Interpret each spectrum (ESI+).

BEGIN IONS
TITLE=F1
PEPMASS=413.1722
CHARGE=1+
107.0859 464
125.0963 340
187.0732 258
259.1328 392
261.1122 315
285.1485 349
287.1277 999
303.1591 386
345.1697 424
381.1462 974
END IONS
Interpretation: Tentative composition C22H30KO5+. Another ion of the same compound would help confirm this. (p = 0.66). Retention time: 9.1 min.
Assigned peaks: m/z 381.1462 C21H26KO4+ (loss of CH4O); m/z 345.1697 C20H25O5+ (loss of C2H5K); m/z 303.1591 C18H23O4+ (loss of C4H7KO); m/z 287.1277 C17H19O4+ (loss of C5H11KO); m/z 285.1485 C18H21O3+ (loss of C4H9KO2); m/z 261.1122 C15H17O4+ (loss of C7H13KO); m/z 259.1328 C16H19O3+ (loss of C6H11KO2); m/z 187.0732 C7H16KO3+; m/z 125.0963 C8H13O+; m/z 107.0859 C8H11+

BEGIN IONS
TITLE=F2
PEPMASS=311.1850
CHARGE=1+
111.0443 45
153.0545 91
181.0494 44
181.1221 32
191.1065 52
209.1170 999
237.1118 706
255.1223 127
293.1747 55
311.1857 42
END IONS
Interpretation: C17H27O5+; most likely C17H26O5 as [M+H]+. No structure assigned. (p = 0.83). Retention time: 9.1 min.
Assigned peaks: m/z 311.1857 C17H27O5+ precursor; m/z 293.1747 C17H25O4+ (loss of H2O); m/z 255.1223 C13H19O5+ (loss of C4H8); m/z 237.1118 C13H17O4+ (loss of C4H10O); m/z 209.1170 C12H17O3+ (loss of C5H10O2); m/z 191.1065 C12H15O2+ (loss of C5H12O3); m/z 181.0494 C9H9O4+ (loss of C8H18O); m/z 153.0545 C8H9O3+ (loss of C9H18O2); m/z 111.0443 C6H7O2+

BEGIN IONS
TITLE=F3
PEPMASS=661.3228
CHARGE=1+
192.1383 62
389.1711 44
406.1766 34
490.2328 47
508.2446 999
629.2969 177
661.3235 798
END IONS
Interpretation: Tentative composition C36H45N4O8+. (p = 0.51). Retention time: 9.1 min.
Assigned peaks: m/z 661.3235 C36H45N4O8+ precursor; m/z 629.2969 C35H41N4O7+ (loss of CH4O); m/z 508.2446 C28H34N3O6+ (loss of C8H11NO2); m/z 490.2328 C28H32N3O5+ (loss of C8H13NO3); m/z 389.1711 C20H25N2O6+; m/z 192.1383 C12H18NO+

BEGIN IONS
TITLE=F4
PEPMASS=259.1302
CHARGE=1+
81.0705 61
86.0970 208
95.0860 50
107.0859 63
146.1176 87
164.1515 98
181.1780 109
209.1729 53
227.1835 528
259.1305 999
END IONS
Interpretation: Fragments with one fitting formula: 146.1176 C7H16NO2+, 107.0859 C8H11+, 95.0860 C7H11+, 86.0970 C5H12N+, 81.0705 C6H9+. Retention time: 9.1 min.

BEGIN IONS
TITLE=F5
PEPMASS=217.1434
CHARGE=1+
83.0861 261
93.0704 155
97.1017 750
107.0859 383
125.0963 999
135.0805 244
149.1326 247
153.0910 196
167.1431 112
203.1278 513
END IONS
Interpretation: Likely Dimethyl azelate, COC(=O)CCCCCCCC(=O)OC (C11H20O4, [M+H]+). Likely class: Fatty Acyls. (p = 0.70). Retention time: 9.2 min.
Candidates for C11H20O4 [M+H]+, with the chance of each: Dimethyl azelate, COC(=O)CCCCCCCC(=O)OC 70%; 10-Methoxy-10-oxodecanoic acid, COC(=O)CCCCCCCCC(=O)O 4%; other 26%
Assigned peaks: m/z 203.1278 C10H19O4+ (loss of CH2); m/z 153.0910 C9H13O2+ (loss of C2H8O2); m/z 135.0805 C9H11O+ (loss of C2H10O3); m/z 125.0963 C8H13O+ (loss of C3H8O3); m/z 107.0859 C8H11+ (loss of C3H10O4); m/z 97.1017 C7H13+ (loss of C4H8O4); m/z 93.0704 C7H9+ (loss of C4H12O4); m/z 83.0861 C6H11+ (loss of C5H10O4)

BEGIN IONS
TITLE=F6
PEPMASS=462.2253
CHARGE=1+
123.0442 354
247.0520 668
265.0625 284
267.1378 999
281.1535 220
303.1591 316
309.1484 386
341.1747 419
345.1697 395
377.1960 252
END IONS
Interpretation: Candidate ion formulas, none certain: C21H37NO8P+, score 0.66. If right, neutral C21H36NO8P, [M+H]+. If C21H37NO8P+: fragments: 345.1697 C20H25O5+, 309.1484 C20H21O3+, 303.1591 C18H23O4+, 281.1535 C19H21O2+, 267.1378 C18H19O2+, 247.0520 C13H12O3P+, 123.0442 C7H7O2+. Retention time: 9.2 min.

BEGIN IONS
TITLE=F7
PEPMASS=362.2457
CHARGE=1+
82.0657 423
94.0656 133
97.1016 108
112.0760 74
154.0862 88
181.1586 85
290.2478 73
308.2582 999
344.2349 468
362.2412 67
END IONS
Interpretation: Neutral losses: H2O to 344.2349. Fragments with one fitting formula: 154.0862 C8H12NO2+, 112.0760 C6H10NO+, 97.1016 C7H13+, 94.0656 C6H8N+, 82.0657 C5H8N+. Retention time: 9.3 min.

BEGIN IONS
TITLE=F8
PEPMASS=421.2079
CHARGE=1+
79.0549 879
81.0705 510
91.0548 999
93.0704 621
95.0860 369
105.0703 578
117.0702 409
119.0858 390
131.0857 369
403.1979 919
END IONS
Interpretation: Neutral losses: H2O to 403.1979. Fragments with one fitting formula: 131.0857 C10H11+, 119.0858 C9H11+, 117.0702 C9H9+, 105.0703 C8H9+, 95.0860 C7H11+, 93.0704 C7H9+, 91.0548 C7H7+, 81.0705 C6H9+. Retention time: 9.3 min.

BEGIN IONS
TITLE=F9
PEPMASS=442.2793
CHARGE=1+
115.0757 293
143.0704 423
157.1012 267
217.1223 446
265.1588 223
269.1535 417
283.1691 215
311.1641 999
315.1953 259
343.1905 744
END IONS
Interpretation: C23H40NO7+; most likely C23H36O7 as [M+NH4]+. No structure assigned. (p = 0.82). Retention time: 9.3 min.
Assigned peaks: m/z 343.1905 C21H27O4+ (loss of C2H13NO3); m/z 315.1953 C20H27O3+ (loss of C3H13NO4); m/z 311.1641 C20H23O3+ (loss of C3H17NO4); m/z 217.1223 C14H17O2+; m/z 157.1012 C12H13+; m/z 143.0704 C7H11O3+; m/z 115.0757 C6H11O2+

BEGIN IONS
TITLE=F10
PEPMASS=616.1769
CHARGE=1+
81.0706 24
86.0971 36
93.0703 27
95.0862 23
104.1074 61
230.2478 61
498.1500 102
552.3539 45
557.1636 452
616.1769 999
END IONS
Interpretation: Fragments with one fitting formula: 104.1074 C5H14NO+, 93.0703 C7H9+. Candidate ion formulas, none certain: C28H30N3O13+, score 0.10. Retention time: 9.4 min.

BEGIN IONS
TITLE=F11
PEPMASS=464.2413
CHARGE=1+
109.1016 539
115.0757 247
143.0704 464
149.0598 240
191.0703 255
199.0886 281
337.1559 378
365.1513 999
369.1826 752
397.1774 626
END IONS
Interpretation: Candidate ion formulas, none certain: C21H39NO8P+, score 0.54. If C21H39NO8P+: main product ions: 397.1774 C20H30O6P+, 369.1826 C19H30O5P+, 365.1513 C19H26O5P+, 337.1559 C18H26O4P+, 191.0703 C11H11O3+, 149.0598 C9H9O2+, 143.0704 C7H11O3+, 115.0757 C6H11O2+, 109.1016 C8H13+. Retention time: 9.5 min.

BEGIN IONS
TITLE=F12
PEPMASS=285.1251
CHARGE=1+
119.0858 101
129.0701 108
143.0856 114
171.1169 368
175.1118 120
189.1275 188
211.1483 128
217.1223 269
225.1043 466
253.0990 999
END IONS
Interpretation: Tentative composition C15H22ClO3+. (p = 0.64). Retention time: 9.6 min.
Assigned peaks: m/z 253.0990 C14H18ClO2+ (loss of CH4O); m/z 225.1043 C13H18ClO+ (loss of C2H4O2); m/z 217.1223 C14H17O2+ (loss of CH5ClO); m/z 189.1275 C13H17O+ (loss of C2H5ClO2); m/z 175.1118 C12H15O+ (loss of C3H7ClO2); m/z 171.1169 C13H15+ (loss of C2H7ClO3); m/z 143.0856 C11H11+ (loss of C4H11ClO3); m/z 129.0701 C10H9+ (loss of C5H13ClO3); m/z 119.0858 C9H11+ (loss of C6H11ClO3)

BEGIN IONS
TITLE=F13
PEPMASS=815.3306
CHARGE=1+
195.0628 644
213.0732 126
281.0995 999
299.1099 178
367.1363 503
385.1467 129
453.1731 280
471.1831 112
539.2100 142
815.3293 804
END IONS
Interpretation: Likely CC(O)CC(=O)OC(C)CC(=O)OC(C)CC(=O)OC(C)CC(=O)OC(C)CC(=O)OC(C)CC(=O)OC(C)CC(=O)OC(C)CC(=O)OC(C)CC(=O)O (C36H56O19, [M+Na]+). Likely class: Carboxylic acids and derivatives. (p = 0.77). Retention time: 9.6 min.
Candidates for C36H56O19 [M+Na]+, with the chance of each: CC(O)CC(=O)OC(C)CC(=O)OC(C)CC(=O)OC(C)CC(=O)OC(C)CC(=O)OC(C)CC(=O)OC(C)CC(=O)OC(C)CC(=O)OC(C)CC(=O)O 77%; other 23%
Assigned peaks: m/z 815.3293 C36H56NaO19+ precursor; m/z 539.2100 C24H36NaO12+; m/z 471.1831 C20H32NaO11+; m/z 453.1731 C20H30NaO10+; m/z 385.1467 C16H26NaO9+; m/z 367.1363 C16H24NaO8+; m/z 299.1099 C12H20NaO7+; m/z 281.0995 C12H18NaO6+; m/z 213.0732 C8H14NaO5+; m/z 195.0628 C8H12NaO4+

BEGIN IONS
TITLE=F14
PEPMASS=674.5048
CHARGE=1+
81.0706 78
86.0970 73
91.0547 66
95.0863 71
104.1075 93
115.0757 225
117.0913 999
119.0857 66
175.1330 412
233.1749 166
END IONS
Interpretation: [M+NH4]+ of C33H68O12; probably PPG (11), CC(O)COC(C)COC(C)COC(C)COC(C)COC(C)COC(C)COC(C)COC(C)COC(C)COC(C)CO or a near isomer. Likely class: Organooxygen compounds. (p = 0.79). Retention time: 9.6 min.
Candidates for C33H68O12 [M+NH4]+, with the chance of each: PPG (11), CC(O)COC(C)COC(C)COC(C)COC(C)COC(C)COC(C)COC(C)COC(C)COC(C)COC(C)CO 41%; other 59%
Assigned peaks: m/z 233.1749 C12H25O4+; m/z 175.1330 C9H19O3+; m/z 119.0857 C9H11+; m/z 117.0913 C6H13O2+; m/z 115.0757 C6H11O2+; m/z 95.0863 C7H11+; m/z 91.0547 C7H7+; m/z 81.0706 C6H9+

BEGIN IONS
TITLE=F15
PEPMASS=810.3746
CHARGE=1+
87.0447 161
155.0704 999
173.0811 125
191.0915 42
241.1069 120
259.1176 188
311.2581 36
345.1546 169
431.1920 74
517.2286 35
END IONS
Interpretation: Likely CC(O)CC(=O)OC(C)CC(=O)OC(C)CC(=O)OC(C)CC(=O)OC(C)CC(=O)OC(C)CC(=O)OC(C)CC(=O)OC(C)CC(=O)OC(C)CC(=O)O (C36H56O19, [M+NH4]+). Likely class: Carboxylic acids and derivatives. (p = 0.75). Retention time: 9.7 min.
Candidates for C36H56O19 [M+NH4]+, with the chance of each: CC(O)CC(=O)OC(C)CC(=O)OC(C)CC(=O)OC(C)CC(=O)OC(C)CC(=O)OC(C)CC(=O)OC(C)CC(=O)OC(C)CC(=O)OC(C)CC(=O)O 75%; other 25%
Assigned peaks: m/z 431.1920 C20H31O10+; m/z 345.1546 C16H25O8+; m/z 259.1176 C12H19O6+; m/z 241.1069 C12H17O5+; m/z 191.0915 C8H15O5+; m/z 173.0811 C8H13O4+; m/z 155.0704 C8H11O3+; m/z 87.0447 C4H7O2+

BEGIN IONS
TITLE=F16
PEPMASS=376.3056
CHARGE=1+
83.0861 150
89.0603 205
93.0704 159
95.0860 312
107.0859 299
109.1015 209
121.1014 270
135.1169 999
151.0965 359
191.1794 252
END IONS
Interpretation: C20H42NO5+; most likely C20H38O5 as [M+NH4]+. No structure assigned. (p = 0.89). Retention time: 9.7 min.
Assigned peaks: m/z 191.1794 C14H23+ (loss of C6H19NO5); m/z 151.0965 C6H15O4+; m/z 135.1169 C10H15+; m/z 121.1014 C9H13+; m/z 109.1015 C8H13+; m/z 107.0859 C8H11+; m/z 95.0860 C7H11+; m/z 93.0704 C7H9+; m/z 83.0861 C6H11+

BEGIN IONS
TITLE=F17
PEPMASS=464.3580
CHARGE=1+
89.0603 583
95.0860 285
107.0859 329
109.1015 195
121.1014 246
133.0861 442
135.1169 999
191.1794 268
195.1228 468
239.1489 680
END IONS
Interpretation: C24H50NO7+; most likely C24H46O7 as [M+NH4]+. No structure assigned. (p = 0.86). Retention time: 9.7 min.
Assigned peaks: m/z 239.1489 C10H23O6+; m/z 195.1228 C8H19O5+; m/z 191.1794 C14H23+; m/z 135.1169 C10H15+; m/z 121.1014 C9H13+; m/z 109.1015 C8H13+; m/z 107.0859 C8H11+; m/z 95.0860 C7H11+

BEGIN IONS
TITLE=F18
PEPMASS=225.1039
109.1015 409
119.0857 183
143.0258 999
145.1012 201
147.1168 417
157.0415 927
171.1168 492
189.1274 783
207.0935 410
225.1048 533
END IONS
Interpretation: C13H18ClO+; most likely C13H17ClO as [M+H]+. No structure assigned. (p = 0.77). Retention time: 9.7 min.
Assigned peaks: m/z 225.1048 C13H18ClO+ precursor; m/z 207.0935 C13H16Cl+ (loss of H2O); m/z 189.1274 C13H17O+ (loss of HCl); m/z 171.1168 C13H15+ (loss of H3ClO); m/z 157.0415 C8H10ClO+ (loss of C5H8); m/z 147.1168 C11H15+ (loss of C2H3ClO); m/z 145.1012 C11H13+ (loss of C2H5ClO); m/z 143.0258 C7H8ClO+ (loss of C6H10); m/z 119.0857 C9H11+ (loss of C4H7ClO); m/z 109.1015 C8H13+ (loss of C5H5ClO)

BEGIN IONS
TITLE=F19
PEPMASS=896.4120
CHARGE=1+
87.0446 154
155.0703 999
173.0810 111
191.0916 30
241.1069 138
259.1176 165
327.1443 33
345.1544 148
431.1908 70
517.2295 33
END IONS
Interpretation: Likely CC(O)CC(=O)OC(C)CC(=O)OC(C)CC(=O)OC(C)CC(=O)OC(C)CC(=O)OC(C)CC(=O)OC(C)CC(=O)OC(C)CC(=O)OC(C)CC(=O)OC(C)CC(=O)O (C40H62O21, [M+NH4]+). Likely class: Carboxylic acids and derivatives. (p = 0.70). Retention time: 9.8 min.
Candidates for C40H62O21 [M+NH4]+, with the chance of each: CC(O)CC(=O)OC(C)CC(=O)OC(C)CC(=O)OC(C)CC(=O)OC(C)CC(=O)OC(C)CC(=O)OC(C)CC(=O)OC(C)CC(=O)OC(C)CC(=O)OC(C)CC(=O)O 70%; other 30%
Assigned peaks: m/z 431.1908 C20H31O10+; m/z 345.1544 C16H25O8+; m/z 259.1176 C12H19O6+; m/z 241.1069 C12H17O5+; m/z 173.0810 C8H13O4+; m/z 155.0703 C8H11O3+; m/z 87.0446 C4H7O2+

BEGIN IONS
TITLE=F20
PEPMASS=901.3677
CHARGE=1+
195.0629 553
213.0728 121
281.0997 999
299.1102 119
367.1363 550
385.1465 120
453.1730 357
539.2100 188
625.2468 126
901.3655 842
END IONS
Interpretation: Likely CC(O)CC(=O)OC(C)CC(=O)OC(C)CC(=O)OC(C)CC(=O)OC(C)CC(=O)OC(C)CC(=O)OC(C)CC(=O)OC(C)CC(=O)OC(C)CC(=O)OC(C)CC(=O)O (C40H62O21, [M+Na]+). Likely class: Carboxylic acids and derivatives. (p = 0.74). Retention time: 9.8 min.
Candidates for C40H62O21 [M+Na]+, with the chance of each: CC(O)CC(=O)OC(C)CC(=O)OC(C)CC(=O)OC(C)CC(=O)OC(C)CC(=O)OC(C)CC(=O)OC(C)CC(=O)OC(C)CC(=O)OC(C)CC(=O)OC(C)CC(=O)O 74%; other 26%
Assigned peaks: m/z 901.3655 C40H62NaO21+ precursor; m/z 625.2468 C28H42NaO14+; m/z 539.2100 C24H36NaO12+; m/z 453.1730 C20H30NaO10+; m/z 385.1465 C16H26NaO9+; m/z 367.1363 C16H24NaO8+; m/z 299.1102 C12H20NaO7+; m/z 281.0997 C12H18NaO6+; m/z 213.0728 C8H14NaO5+; m/z 195.0629 C8H12NaO4+

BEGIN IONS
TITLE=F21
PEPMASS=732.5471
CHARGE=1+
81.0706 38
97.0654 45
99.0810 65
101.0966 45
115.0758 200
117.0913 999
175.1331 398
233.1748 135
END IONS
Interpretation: [M+NH4]+ of C36H74O13; best candidate, uncertain: PPG (12), CC(O)COC(C)COC(C)COC(C)COC(C)COC(C)COC(C)COC(C)COC(C)COC(C)COC(C)COC(C)CO. Likely class: Organooxygen compounds. (p = 0.67). Retention time: 9.8 min.
Candidates for C36H74O13 [M+NH4]+, with the chance of each: PPG (12), CC(O)COC(C)COC(C)COC(C)COC(C)COC(C)COC(C)COC(C)COC(C)COC(C)COC(C)COC(C)CO 67%; OCCCOCCCOCCCOCCCOCCCOCCCOCCCOCCCOCCCOCCCOCCCOCCCO 5%; other 28%
Assigned peaks: m/z 233.1748 C12H25O4+; m/z 175.1331 C9H19O3+; m/z 117.0913 C6H13O2+; m/z 115.0758 C6H11O2+; m/z 101.0966 C6H13O+; m/z 99.0810 C6H11O+; m/z 97.0654 C6H9O+

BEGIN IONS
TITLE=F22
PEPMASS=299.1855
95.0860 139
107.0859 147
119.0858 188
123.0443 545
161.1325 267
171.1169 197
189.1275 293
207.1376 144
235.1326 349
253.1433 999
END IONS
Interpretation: C16H27O5+; most likely C16H26O5 as [M+H]+. No structure assigned. (p = 0.82). Retention time: 9.9 min.
Assigned peaks: m/z 253.1433 C14H21O4+ (loss of C2H6O); m/z 235.1326 C14H19O3+ (loss of C2H8O2); m/z 207.1376 C13H19O2+ (loss of C3H8O3); m/z 189.1275 C13H17O+ (loss of C3H10O4); m/z 171.1169 C13H15+ (loss of C3H12O5); m/z 161.1325 C12H17+ (loss of C4H10O5); m/z 123.0443 C7H7O2+ (loss of C9H20O3); m/z 119.0858 C9H11+ (loss of C7H16O5); m/z 107.0859 C8H11+ (loss of C8H16O5); m/z 95.0860 C7H11+

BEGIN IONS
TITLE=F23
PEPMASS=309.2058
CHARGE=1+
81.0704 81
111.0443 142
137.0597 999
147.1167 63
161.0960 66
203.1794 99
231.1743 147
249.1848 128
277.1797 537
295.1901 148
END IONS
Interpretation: C18H29O4+; most likely C18H28O4 as [M+H]+. No structure assigned. (p = 0.80). Retention time: 9.9 min.
Assigned peaks: m/z 295.1901 C17H27O4+ (loss of CH2); m/z 277.1797 C17H25O3+ (loss of CH4O); m/z 249.1848 C16H25O2+ (loss of C2H4O2); m/z 231.1743 C16H23O+ (loss of C2H6O3); m/z 203.1794 C15H23+ (loss of C3H6O4); m/z 161.0960 C11H13O+ (loss of C7H16O3); m/z 147.1167 C11H15+ (loss of C7H14O4); m/z 137.0597 C8H9O2+ (loss of C10H20O2); m/z 111.0443 C6H7O2+ (loss of C12H22O2); m/z 81.0704 C6H9+

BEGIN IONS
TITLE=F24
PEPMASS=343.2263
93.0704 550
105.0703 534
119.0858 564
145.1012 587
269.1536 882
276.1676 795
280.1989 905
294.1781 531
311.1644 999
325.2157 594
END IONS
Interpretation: Ion formula C22H31O3+; adduct and structure open. (p = 1.00). Retention time: 10.0 min.
Assigned peaks: m/z 325.2157 C22H29O2+ (loss of H2O); m/z 269.1536 C18H21O2+ (loss of C4H10O); m/z 145.1012 C11H13+ (loss of C11H18O3); m/z 119.0858 C9H11+; m/z 105.0703 C8H9+; m/z 93.0704 C7H9+

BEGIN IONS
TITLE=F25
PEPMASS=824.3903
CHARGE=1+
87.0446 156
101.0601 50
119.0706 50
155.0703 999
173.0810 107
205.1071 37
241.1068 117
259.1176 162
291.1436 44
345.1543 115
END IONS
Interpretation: C37H62NO19+; most likely C37H58O19 as [M+NH4]+. No structure assigned. Likely class: Carboxylic acids and derivatives. (p = 0.84). Retention time: 10.0 min.
Candidates for C37H58O19 [M+NH4]+, with the chance of each: COC(=O)CC(C)OC(=O)CC(C)OC(=O)CC(C)OC(=O)CC(C)OC(=O)CC(C)OC(=O)CC(C)OC(=O)CC(C)OC(=O)CC(C)OC(=O)CC(C)O (in silico) 16%; COC(C)CC(=O)OC(C)CC(=O)OC(C)CC(=O)OC(C)CC(=O)OC(C)CC(=O)OC(C)CC(=O)OC(C)CC(=O)OC(C)CC(=O)OC(C)CC(=O)O (in silico) 3%; other 81%
Assigned peaks: m/z 345.1543 C16H25O8+; m/z 291.1436 C13H23O7+; m/z 259.1176 C12H19O6+; m/z 241.1068 C12H17O5+; m/z 173.0810 C8H13O4+; m/z 155.0703 C8H11O3+; m/z 119.0706 C5H11O3+; m/z 101.0601 C5H9O2+; m/z 87.0446 C4H7O2+

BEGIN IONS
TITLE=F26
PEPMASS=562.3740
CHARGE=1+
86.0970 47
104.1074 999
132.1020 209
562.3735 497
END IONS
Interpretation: Tentatively LDGCC 22:6, CCC=CCC=CCC=CCC=CCC=CCC=CCCC(=O)OCC(O)COC(OCC[N+](C)(C)C)C(=O)[O-] or a related isomer (C32H51NO7, [M+H]+). Likely class: Glycerolipids. (p = 0.67). Retention time: 10.1 min.
Candidates for C32H51NO7 [M+H]+, with the chance of each: LDGCC 22:6, CCC=CCC=CCC=CCC=CCC=CCC=CCCC(=O)OCC(O)COC(OCC[N+](C)(C)C)C(=O)[O-] 67%; CCC=CCC=CCC=CCC=CCC=CCC=CCCC(=O)OC(CO)COC(OCC[N+](C)(C)C)C(=O)[O-] (in silico) 3%; other 30%
Assigned peaks: m/z 562.3735 C32H52NO7+ precursor; m/z 132.1020 C6H14NO2+; m/z 104.1074 C5H14NO+; m/z 86.0970 C5H12N+

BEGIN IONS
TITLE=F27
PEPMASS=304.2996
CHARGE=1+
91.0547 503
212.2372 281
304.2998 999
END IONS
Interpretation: Benzododecinium, CCCCCCCCCCCC[N+](C)(C)Cc1ccccc1 or a close isomer (C21H38N, [M]+). Likely class: Benzene and substituted derivatives. (p = 0.97). Retention time: 10.1 min.
Candidates for C21H38N [M]+, with the chance of each: Benzododecinium, CCCCCCCCCCCC[N+](C)(C)Cc1ccccc1 97%; other 3%
Assigned peaks: m/z 304.2998 C21H38N+ precursor; m/z 212.2372 C14H30N+ (loss of C7H8); m/z 91.0547 C7H7+

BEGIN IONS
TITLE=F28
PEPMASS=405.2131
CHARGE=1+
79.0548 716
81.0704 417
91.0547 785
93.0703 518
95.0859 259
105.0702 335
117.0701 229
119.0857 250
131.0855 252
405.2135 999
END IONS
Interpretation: Tentative composition C20H29N4O5+. The call may need more than this one scan. (p = 0.63). Retention time: 10.1 min.
Assigned peaks: m/z 405.2135 C20H29N4O5+ precursor; m/z 131.0855 C10H11+; m/z 119.0857 C9H11+; m/z 117.0701 C9H9+; m/z 105.0702 C8H9+; m/z 95.0859 C7H11+; m/z 93.0703 C7H9+; m/z 91.0547 C7H7+; m/z 81.0704 C6H9+; m/z 79.0548 C6H7+

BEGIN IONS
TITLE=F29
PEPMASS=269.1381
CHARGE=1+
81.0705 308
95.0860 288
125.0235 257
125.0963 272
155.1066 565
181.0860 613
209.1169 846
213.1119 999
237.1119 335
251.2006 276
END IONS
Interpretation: C14H21O5+; most likely C14H20O5 as [M+H]+. No structure assigned. (p = 0.90). Retention time: 10.1 min.
Assigned peaks: m/z 237.1119 C13H17O4+ (loss of CH4O); m/z 213.1119 C11H17O4+ (loss of C3H4O); m/z 209.1169 C12H17O3+ (loss of C2H4O2); m/z 181.0860 C10H13O3+ (loss of C4H8O2); m/z 155.1066 C9H15O2+ (loss of C5H6O3); m/z 125.0963 C8H13O+ (loss of C6H8O4); m/z 125.0235 C6H5O3+ (loss of C8H16O2); m/z 95.0860 C7H11+ (loss of C7H10O5); m/z 81.0705 C6H9+ (loss of C8H12O5)

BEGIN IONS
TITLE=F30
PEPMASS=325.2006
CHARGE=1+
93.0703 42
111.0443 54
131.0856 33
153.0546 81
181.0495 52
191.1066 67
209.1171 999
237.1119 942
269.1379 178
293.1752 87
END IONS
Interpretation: C18H29O5+; most likely C18H28O5 as [M+H]+. No structure assigned. (p = 0.82). Retention time: 10.2 min.
Assigned peaks: m/z 293.1752 C17H25O4+ (loss of CH4O); m/z 269.1379 C14H21O5+ (loss of C4H8); m/z 237.1119 C13H17O4+ (loss of C5H12O); m/z 209.1171 C12H17O3+ (loss of C6H12O2); m/z 191.1066 C12H15O2+ (loss of C6H14O3); m/z 181.0495 C9H9O4+ (loss of C9H20O); m/z 153.0546 C8H9O3+ (loss of C10H20O2); m/z 111.0443 C6H7O2+; m/z 93.0703 C7H9+

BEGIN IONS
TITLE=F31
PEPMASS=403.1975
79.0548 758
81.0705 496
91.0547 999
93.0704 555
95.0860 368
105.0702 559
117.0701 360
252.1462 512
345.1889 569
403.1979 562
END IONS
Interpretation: Fragments with one fitting formula: 117.0701 C9H9+, 105.0702 C8H9+, 95.0860 C7H11+, 93.0704 C7H9+, 91.0547 C7H7+, 81.0705 C6H9+, 79.0548 C6H7+. Retention time: 10.2 min.

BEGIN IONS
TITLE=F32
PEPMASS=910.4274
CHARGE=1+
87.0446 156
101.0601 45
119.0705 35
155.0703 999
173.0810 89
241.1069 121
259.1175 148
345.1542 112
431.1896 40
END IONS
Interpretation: Tentative composition C41H68NO21+. (p = 0.53). Retention time: 10.2 min.
Assigned peaks: m/z 345.1542 C16H25O8+; m/z 259.1175 C12H19O6+; m/z 241.1069 C12H17O5+; m/z 173.0810 C8H13O4+; m/z 155.0703 C8H11O3+; m/z 101.0601 C5H9O2+; m/z 87.0446 C4H7O2+

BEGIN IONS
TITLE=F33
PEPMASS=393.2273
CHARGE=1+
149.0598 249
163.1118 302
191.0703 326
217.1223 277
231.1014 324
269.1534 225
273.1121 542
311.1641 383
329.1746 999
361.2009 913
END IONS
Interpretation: C22H33O6+; most likely C22H32O6 as [M+H]+. No structure assigned. (p = 0.81). Retention time: 10.2 min.
Assigned peaks: m/z 361.2009 C21H29O5+ (loss of CH4O); m/z 329.1746 C20H25O4+ (loss of C2H8O2); m/z 311.1641 C20H23O3+ (loss of C2H10O3); m/z 231.1014 C14H15O3+ (loss of C8H18O3); m/z 217.1223 C14H17O2+ (loss of C8H16O4); m/z 191.0703 C11H11O3+; m/z 163.1118 C11H15O+; m/z 149.0598 C9H9O2+

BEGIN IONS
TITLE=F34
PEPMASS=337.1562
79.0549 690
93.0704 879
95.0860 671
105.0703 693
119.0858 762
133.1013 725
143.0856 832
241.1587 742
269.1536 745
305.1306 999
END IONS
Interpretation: Tentative composition C20H26KO2+. Another ion of the same compound would help confirm this. (p = 0.52). Retention time: 10.4 min.
Assigned peaks: m/z 305.1306 C19H22KO+ (loss of CH4O); m/z 269.1536 C18H21O2+ (loss of C2H5K); m/z 241.1587 C17H21O+ (loss of C3H5KO); m/z 143.0856 C11H11+ (loss of C9H15KO2); m/z 133.1013 C10H13+; m/z 119.0858 C9H11+; m/z 105.0703 C8H9+; m/z 95.0860 C7H11+; m/z 93.0704 C7H9+; m/z 79.0549 C6H7+

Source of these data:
Study organism: Lingulodinium
Acquired on: Q Exactive
Preparation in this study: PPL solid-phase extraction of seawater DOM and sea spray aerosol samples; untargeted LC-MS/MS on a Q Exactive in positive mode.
Method: positive mode
Material: seawater dissolved organic matter (PPL extracted)
Setting: coastal pier, red tide bloom
Study: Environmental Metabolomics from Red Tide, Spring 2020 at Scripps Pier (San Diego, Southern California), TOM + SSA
